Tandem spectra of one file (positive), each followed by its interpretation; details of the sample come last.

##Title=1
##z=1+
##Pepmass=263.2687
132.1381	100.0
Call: Tentative composition C14H35N2O2+. Observed at 1527 s.

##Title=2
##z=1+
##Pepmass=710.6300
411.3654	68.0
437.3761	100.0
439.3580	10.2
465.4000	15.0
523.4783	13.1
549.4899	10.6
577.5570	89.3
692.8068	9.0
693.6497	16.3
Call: Tentative composition C43H84NO6+. A better scan would help confirm this. Observed at 1527 s.

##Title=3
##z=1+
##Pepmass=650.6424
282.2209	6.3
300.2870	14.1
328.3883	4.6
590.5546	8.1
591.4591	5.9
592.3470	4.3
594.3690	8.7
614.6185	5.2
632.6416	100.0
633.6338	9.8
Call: Tentative composition C42H84NO3+. Observed at 1530 s.

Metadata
Mass spectrometer: LTQ Velos ETD
Study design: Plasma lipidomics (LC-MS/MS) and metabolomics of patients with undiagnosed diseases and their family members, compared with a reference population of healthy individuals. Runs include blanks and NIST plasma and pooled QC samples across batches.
Run type: pooled QC
Method: LC-MS/MS lipidomics, positive mode
Dataset: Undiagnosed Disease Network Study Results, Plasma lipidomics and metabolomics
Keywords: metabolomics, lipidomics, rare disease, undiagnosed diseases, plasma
